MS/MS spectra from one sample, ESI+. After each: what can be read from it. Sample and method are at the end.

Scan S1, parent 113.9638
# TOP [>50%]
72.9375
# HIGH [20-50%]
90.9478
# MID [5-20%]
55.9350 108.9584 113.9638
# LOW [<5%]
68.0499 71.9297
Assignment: Likely inorganic or metal-containing ion. (p = 0.80). Retention time: 40 s.

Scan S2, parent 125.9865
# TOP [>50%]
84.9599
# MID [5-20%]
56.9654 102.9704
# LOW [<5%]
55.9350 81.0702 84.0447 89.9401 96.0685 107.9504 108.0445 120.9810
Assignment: Likely calcium adduct ion: CaC3H4NO2+. (p = 0.65). Retention time: 44 s.

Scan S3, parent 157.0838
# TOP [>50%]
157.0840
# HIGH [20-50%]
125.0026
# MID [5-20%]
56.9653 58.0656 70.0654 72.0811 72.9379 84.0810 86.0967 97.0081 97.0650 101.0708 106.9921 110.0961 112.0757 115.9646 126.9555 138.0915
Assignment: By mass alone: 112.0757 C6H10NO+, 101.0708 C4H9N2O+, 84.0810 C5H10N+. Commonly read as 84.0810 (lysine or pipecolate immonium), though other structures fit. No confident formula. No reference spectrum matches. Retention time: 40 s.

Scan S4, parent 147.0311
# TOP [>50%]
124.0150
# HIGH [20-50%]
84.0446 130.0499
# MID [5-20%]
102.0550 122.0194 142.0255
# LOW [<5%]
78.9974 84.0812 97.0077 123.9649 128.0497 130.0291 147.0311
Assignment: By mass alone: 84.0446 C4H6NO+. Commonly read as 84.0446 (glutamate or glutamine fragment), though other structures fit. No confident formula. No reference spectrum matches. Retention time: 45 s.

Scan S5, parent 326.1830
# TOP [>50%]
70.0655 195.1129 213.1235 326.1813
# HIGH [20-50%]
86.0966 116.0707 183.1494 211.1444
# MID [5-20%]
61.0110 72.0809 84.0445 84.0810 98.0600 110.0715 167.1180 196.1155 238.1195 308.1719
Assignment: Tentative composition C14H24N5O4+. (p = 0.81). Retention time: 37 s.
Peak formulas, by exact mass: 326.1813 C14H24N5O4+ precursor; 308.1719 C14H22N5O3+; 238.1195 C11H16N3O3+; 213.1235 C10H17N2O3+; 211.1444 C11H19N2O2+; 195.1129 C10H15N2O2+; 183.1494 C10H19N2O+; 167.1180 C9H15N2O+; 116.0707 C5H10NO2+; 110.0715 C5H8N3+; 98.0600 C5H8NO+; 86.0966 C5H12N+; 84.0810 C5H10N+; 84.0445 C4H6NO+; 72.0809 C4H10N+; 70.0655 C4H8N+

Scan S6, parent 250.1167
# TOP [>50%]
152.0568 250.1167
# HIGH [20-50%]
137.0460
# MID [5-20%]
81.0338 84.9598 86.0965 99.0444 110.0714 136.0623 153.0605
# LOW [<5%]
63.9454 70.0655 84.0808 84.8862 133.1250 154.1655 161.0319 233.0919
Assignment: Composition C10H17N3NaO3+; not identified further. Another ion of the same compound would help confirm this. Retention time: 39 s.

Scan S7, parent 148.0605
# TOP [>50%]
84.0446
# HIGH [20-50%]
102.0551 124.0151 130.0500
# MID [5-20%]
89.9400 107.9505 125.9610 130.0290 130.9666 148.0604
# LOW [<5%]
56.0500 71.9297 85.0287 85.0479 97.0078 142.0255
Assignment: Tentatively glutamic acid, NC(CCC(=O)O)C(=O)O or a related isomer (C5H9NO4, [M+H]+). Class: Carboxylic acids and derivatives. (p = 0.62). Retention time: 38 s.
Peak formulas, by exact mass: 148.0604 C5H10NO4+ precursor; 130.0500 C5H8NO3+; 102.0551 C4H8NO2+; 84.0446 C4H6NO+
Structure candidates for C5H9NO4 [M+H]+, most likely first: glutamic acid, NC(CCC(=O)O)C(=O)O 0.38; 4-amino-4-formyloxybutanoic acid, NC(CCC(=O)O)OC=O 0.04; other 0.58

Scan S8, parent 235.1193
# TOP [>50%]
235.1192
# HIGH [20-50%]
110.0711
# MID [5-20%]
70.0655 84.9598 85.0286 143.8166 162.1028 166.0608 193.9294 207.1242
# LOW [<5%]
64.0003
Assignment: [M+H]+ of C11H14N4O2; best candidate, uncertain: Cyclo(his-pro), O=C1C(Cc2cnc[nH]2)N=C(O)C2CCCN12. Class: Carboxylic acids and derivatives. (p = 0.66). Retention time: 48 s.
Peak formulas, by exact mass: 235.1192 C11H15N4O2+ precursor; 207.1242 C10H15N4O+; 166.0608 C7H8N3O2+; 162.1028 C9H12N3+; 110.0711 C5H8N3+; 85.0286 C4H5O2+; 70.0655 C4H8N+
Structure candidates, most likely first: Cyclo(his-pro), O=C1C(Cc2cnc[nH]2)N=C(O)C2CCCN12 as [M+H]+ 0.66; Histidylproline, NC(Cc1c[nH]cn1)C(=O)N1CCCC1C(=O)O as [M+H-H2O]+ 0.04; other 0.30

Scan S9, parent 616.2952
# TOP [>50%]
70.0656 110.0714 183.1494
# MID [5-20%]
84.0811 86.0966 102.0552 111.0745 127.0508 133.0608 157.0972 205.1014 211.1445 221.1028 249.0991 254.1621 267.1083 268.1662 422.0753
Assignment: Tentative composition C25H43N8O8S+. What was isolated is the M+1 isotope of that ion. (p = 0.65). Retention time: 31 s.

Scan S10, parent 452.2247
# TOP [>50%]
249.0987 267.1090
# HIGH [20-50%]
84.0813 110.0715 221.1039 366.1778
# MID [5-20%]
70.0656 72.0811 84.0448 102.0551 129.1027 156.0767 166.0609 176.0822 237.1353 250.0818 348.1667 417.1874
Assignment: Tentative composition C19H30N7O6+. (p = 0.55). Retention time: 36 s.
Peak formulas, by exact mass: 417.1874 C19H25N6O5+; 366.1778 C16H24N5O5+; 348.1667 C16H22N5O4+; 267.1090 C11H15N4O4+; 250.0818 C11H12N3O4+; 249.0987 C11H13N4O3+; 237.1353 C11H17N4O2+; 221.1039 C10H13N4O2+; 176.0822 C9H10N3O+; 166.0609 C7H8N3O2+; 156.0767 C6H10N3O2+; 129.1027 C6H13N2O+; 110.0715 C5H8N3+; 102.0551 C4H8NO2+; 84.0813 C5H10N+; 84.0448 C4H6NO+; 72.0811 C4H10N+; 70.0656 C4H8N+
Structure candidates for C19H29N7O6 [M+H]+, most likely first: C=C(NC(=O)C(NC(=O)C(Cc1cnc[nH]1)NC(=O)C(N)CCC(=O)O)C(C)C)C(N)=O (in silico) 0.17; other 0.83

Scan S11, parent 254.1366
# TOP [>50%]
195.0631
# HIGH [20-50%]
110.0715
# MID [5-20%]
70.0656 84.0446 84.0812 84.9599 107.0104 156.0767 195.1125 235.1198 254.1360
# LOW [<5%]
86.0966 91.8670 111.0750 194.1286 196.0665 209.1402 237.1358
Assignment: Tentatively the lipid CAR 4:0 (C11H21NO4, [M+Na]+). (p = 0.55). Retention time: 35 s.
Peak formulas, by exact mass: 254.1360 C11H21NNaO4+ precursor; 195.0631 C8H12NaO4+; 107.0104 C4H4NaO2+; 86.0966 C5H12N+; 84.0812 C5H10N+; 84.0446 C4H6NO+; 70.0656 C4H8N+

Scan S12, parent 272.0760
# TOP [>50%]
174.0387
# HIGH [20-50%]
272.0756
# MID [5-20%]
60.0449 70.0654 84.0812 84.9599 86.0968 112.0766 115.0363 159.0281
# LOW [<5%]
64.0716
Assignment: Tentative composition C10H11N5NaO3+. (p = 0.57). Retention time: 45 s.
Peak formulas, by exact mass: 272.0756 C10H11N5NaO3+ precursor; 174.0387 C5H5N5NaO+; 159.0281 C5H4N4NaO+; 112.0766 C6H10NO+; 70.0654 C4H8N+; 60.0449 C2H6NO+
Structure candidates for C10H11N5O3 [M+Na]+, most likely first: Nc1nc2c(ncn2C2C=CC(CO)O2)c(=O)[nH]1 0.18; 4-oxo-N-(6-oxo-1,7-dihydropurin-2-yl)pentanamide, CC(=O)CCC(=O)Nc1nc2nc[nH]c2c(=O)[nH]1 0.04; other 0.78

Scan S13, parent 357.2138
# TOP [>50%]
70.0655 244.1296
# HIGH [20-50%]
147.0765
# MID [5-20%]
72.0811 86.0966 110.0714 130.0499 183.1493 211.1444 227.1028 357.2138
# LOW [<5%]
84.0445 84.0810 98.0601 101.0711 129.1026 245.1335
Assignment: Tentatively Ile-Pro-Gln, CCC(C)C(N)C(=O)N1CCCC1C(=O)NC(CCC(N)=O)C(=O)O or a related isomer (C16H28N4O5, [M+H]+). (p = 0.53). Retention time: 37 s.
Peak formulas, by exact mass: 357.2138 C16H29N4O5+ precursor; 244.1296 C10H18N3O4+; 227.1028 C10H15N2O4+; 211.1444 C11H19N2O2+; 183.1493 C10H19N2O+; 147.0765 C5H11N2O3+; 130.0499 C5H8NO3+; 110.0714 C5H8N3+; 86.0966 C5H12N+; 84.0445 C4H6NO+; 72.0811 C4H10N+; 70.0655 C4H8N+
Structure candidates for C16H28N4O5 [M+H]+, most likely first: Ile-Pro-Gln, CCC(C)C(N)C(=O)N1CCCC1C(=O)NC(CCC(N)=O)C(=O)O 0.38; Leu-Pro-Gln, CC(C)CC(N)C(=O)N1CCCC1C(=O)NC(CCC(N)=O)C(=O)O 0.20; other 0.42

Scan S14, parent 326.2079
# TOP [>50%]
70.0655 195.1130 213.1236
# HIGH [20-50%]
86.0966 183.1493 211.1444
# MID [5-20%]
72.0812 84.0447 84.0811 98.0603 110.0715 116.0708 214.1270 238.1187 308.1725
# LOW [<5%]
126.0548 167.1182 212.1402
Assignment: Tentatively Ile-Pro-Pro, CCC(C)C(N)C(=O)N1CCCC1C(=O)N1CCCC1C(=O)O or a related isomer (C16H27N3O4, [M+H]+). Class: Polypeptides. (p = 0.54). Retention time: 37 s.
Peak formulas, by exact mass: 238.1187 C11H16N3O3+; 213.1236 C10H17N2O3+; 211.1444 C11H19N2O2+; 195.1130 C10H15N2O2+; 183.1493 C10H19N2O+; 167.1182 C9H15N2O+; 126.0548 C6H8NO2+; 116.0708 C5H10NO2+; 110.0715 C5H8N3+; 98.0603 C5H8NO+; 86.0966 C5H12N+; 84.0811 C5H10N+; 84.0447 C4H6NO+; 72.0812 C4H10N+; 70.0655 C4H8N+
Structure candidates for C16H27N3O4 [M+H]+, most likely first: Ile-Pro-Pro, CCC(C)C(N)C(=O)N1CCCC1C(=O)N1CCCC1C(=O)O 0.54; Leu-Pro-Pro, CC(C)CC(N)C(=O)N1CCCC1C(=O)N1CCCC1C(=O)O 0.13; other 0.33

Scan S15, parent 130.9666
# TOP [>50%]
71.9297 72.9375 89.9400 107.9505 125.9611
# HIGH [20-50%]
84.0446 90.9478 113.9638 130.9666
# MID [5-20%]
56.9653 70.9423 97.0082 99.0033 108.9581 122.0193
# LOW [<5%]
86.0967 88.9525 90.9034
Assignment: Likely iron adduct ion: FeC2H5NO2+. (p = 0.97). Retention time: 39 s.

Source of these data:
Source: Pseudomonas psychrophila
Acquired on: Q Exactive
Preparation in this study: Bacterial SPE extracts; C18 reversed-phase UHPLC, Thermo Q Exactive, positive polarity LC-MS/MS.
Sample: method: C18 RP, positive, Q Exactive
Title: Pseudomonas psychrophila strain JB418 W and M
Keywords: bacteria, cheese culture
MassIVE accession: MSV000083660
